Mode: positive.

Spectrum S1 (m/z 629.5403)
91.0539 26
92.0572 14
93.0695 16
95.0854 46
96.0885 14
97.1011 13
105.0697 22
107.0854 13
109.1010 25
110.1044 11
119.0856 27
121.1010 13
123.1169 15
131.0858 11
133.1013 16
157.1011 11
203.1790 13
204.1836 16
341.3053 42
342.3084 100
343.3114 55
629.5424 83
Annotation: Best ion formula, uncertain: C41H71O4+. What was isolated is the M+2 isotope of that ion. Elutes at 17.2 min.

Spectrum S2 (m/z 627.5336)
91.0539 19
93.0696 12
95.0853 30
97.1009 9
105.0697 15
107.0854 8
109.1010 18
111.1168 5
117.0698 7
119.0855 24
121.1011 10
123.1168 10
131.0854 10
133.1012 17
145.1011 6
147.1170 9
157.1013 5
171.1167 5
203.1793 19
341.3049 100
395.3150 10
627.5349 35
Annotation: Best ion formula, uncertain: C41H71O4+. Elutes at 17.3 min.
Annotated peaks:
91.0539 C7H7+
93.0696 C7H9+
95.0853 C7H11+
97.1009 C7H13+
105.0697 C8H9+
107.0854 C8H11+
109.1010 C8H13+
111.1168 C8H15+
117.0698 C9H9+
119.0855 C9H11+
121.1011 C9H13+
123.1168 C9H15+
131.0854 C10H11+
133.1012 C10H13+
145.1011 C11H13+
147.1170 C11H15+
157.1013 C12H13+
171.1167 C13H15+
203.1793 C15H23+
341.3049 C21H41O3+
395.3150 C24H43O4+
627.5349 C41H71O4+ (precursor)

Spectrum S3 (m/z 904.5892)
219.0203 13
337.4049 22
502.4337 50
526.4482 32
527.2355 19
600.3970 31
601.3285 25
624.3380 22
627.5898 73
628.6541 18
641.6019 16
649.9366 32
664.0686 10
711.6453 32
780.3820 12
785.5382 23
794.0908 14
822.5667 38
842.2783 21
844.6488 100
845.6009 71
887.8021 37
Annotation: Best ion formula, uncertain: C47H87NO13P+. Elutes at 17.3 min.

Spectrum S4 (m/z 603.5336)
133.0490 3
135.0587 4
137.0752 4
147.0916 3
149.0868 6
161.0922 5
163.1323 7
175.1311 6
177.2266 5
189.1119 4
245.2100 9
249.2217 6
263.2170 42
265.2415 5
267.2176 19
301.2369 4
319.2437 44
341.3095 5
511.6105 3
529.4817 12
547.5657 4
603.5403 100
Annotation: Low-mass fragments fit 163.1323 C8H19O3+, 161.0922 C6H13N2O3+, 147.0916 C9H11N2+. No formula scored well. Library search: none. Elutes at 17.4 min.

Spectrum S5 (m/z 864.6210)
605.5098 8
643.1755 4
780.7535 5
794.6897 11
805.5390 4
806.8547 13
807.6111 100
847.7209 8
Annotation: Best ion formula, uncertain: C46H90NO11S+. A better scan would help confirm this. Some main peaks are unassigned, so the spectrum may be mixed. Elutes at 17.5 min.

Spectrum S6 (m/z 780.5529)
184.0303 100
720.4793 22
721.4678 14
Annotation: Likely the lipid PC 36:5 (C44H78NO8P, [M+H]+). Elutes at 17.7 min.

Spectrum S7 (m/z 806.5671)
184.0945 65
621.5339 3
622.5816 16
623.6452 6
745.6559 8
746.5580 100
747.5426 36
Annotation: Best ion formula, uncertain: C46H81NO8P+. A better scan would help confirm this. Elutes at 17.7 min.

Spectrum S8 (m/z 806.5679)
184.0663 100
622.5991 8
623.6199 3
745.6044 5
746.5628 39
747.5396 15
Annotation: Composition C46H81NO8P+; not identified further. A better scan would help confirm this. Elutes at 18.1 min.

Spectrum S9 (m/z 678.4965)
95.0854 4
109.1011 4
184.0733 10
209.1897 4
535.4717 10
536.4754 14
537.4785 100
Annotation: Best ion formula, uncertain: C36H71NO8P+. What was isolated is the M+2 isotope of that ion. Elutes at 18.2 min.

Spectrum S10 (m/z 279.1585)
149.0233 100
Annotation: C16H23O4+; most likely C16H22O4 as [M+H]+. No structure assigned. Elutes at 18.2 min.
Annotated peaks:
149.0233 C8H5O3+
Ranked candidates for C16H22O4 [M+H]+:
Diisobutyl phthalate, CC(C)COC(=O)c1ccccc1C(=O)OCC(C)C: 29%
Dibutyl phthalate, CCCCOC(=O)c1ccccc1C(=O)OCCCC: 7%
Octyl hydrogen phthalate, CCCCCCCCOC(=O)c1ccccc1C(=O)O: 5%
other: 59%

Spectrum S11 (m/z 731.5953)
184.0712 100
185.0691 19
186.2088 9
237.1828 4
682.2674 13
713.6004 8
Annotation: Best ion formula, uncertain: C41H82N2O6P+. What was isolated is the M+2 isotope of that ion. Elutes at 18.7 min.

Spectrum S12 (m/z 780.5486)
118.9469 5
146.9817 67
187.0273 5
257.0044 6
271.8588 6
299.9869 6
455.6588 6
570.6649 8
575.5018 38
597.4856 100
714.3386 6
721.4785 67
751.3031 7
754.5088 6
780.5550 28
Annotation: C42H80NNaO8P+; most likely C42H80NO8P as [M+Na]+. No structure assigned. Elutes at 19.0 min.
Annotated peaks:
146.9817 C2H5NaO4P+
721.4785 C39H71NaO8P+ (C3H9N lost)
780.5550 C42H80NNaO8P+ (precursor)

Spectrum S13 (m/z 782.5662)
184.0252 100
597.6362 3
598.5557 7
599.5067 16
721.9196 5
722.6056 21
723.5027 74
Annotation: Likely the lipid PC 34:1 (C42H82NO8P, [M+Na]+). Elutes at 19.1 min.

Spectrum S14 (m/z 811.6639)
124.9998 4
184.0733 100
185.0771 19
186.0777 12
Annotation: A weak lead: SM 42:3;O2, C47H91N2O6P, [M+H]+. Elutes at 19.5 min.
Annotated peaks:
184.0733 C5H15NO4P+

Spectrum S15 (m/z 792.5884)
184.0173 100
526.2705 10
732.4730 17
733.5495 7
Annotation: Best ion formula, uncertain: C46H83NO7P+. Elutes at 20.0 min.

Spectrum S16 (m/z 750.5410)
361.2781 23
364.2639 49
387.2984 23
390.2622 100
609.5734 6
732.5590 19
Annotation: Composition C43H77NO7P+; not identified further. Elutes at 20.4 min.

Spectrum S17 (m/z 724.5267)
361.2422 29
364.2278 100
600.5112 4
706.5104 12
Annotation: C41H75NO7P+; most likely C41H74NO7P as [M+H]+. No structure assigned. Class: Glycerophospholipids. A better scan would help confirm this. Elutes at 20.4 min.
Annotated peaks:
364.2278 C24H30NO2+

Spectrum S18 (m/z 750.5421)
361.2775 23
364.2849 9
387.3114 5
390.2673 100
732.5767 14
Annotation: Likely the lipid PE 38:4 (C43H78NO8P, [M+H-H2O]+). Elutes at 20.5 min.
Annotated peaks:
361.2775 C26H35N+•
364.2849 C22H38NO3+

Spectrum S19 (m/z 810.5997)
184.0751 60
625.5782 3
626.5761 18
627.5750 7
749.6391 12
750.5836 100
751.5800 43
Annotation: Composition C46H85NO8P+; not identified further. Elutes at 21.0 min.

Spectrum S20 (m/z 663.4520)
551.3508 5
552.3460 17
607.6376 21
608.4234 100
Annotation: Composition C42H64O4P+; not identified further. A better scan would help confirm this. Elutes at 21.2 min.

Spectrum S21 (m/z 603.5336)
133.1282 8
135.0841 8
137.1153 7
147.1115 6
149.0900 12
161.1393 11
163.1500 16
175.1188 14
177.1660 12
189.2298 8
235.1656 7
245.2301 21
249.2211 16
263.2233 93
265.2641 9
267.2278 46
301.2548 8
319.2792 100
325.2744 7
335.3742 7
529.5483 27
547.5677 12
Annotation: Best ion formula, uncertain: C39H71O4+. Elutes at 21.3 min.

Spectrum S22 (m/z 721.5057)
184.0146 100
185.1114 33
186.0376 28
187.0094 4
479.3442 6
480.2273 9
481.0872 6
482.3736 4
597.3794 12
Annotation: Best ion formula, uncertain: C38H73O12+. A better scan would help confirm this. Elutes at 21.3 min.

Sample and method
MS platform: LTQ Velos ETD
Method: LC-MS/MS lipidomics positive mode
Run type: pooled QC
Data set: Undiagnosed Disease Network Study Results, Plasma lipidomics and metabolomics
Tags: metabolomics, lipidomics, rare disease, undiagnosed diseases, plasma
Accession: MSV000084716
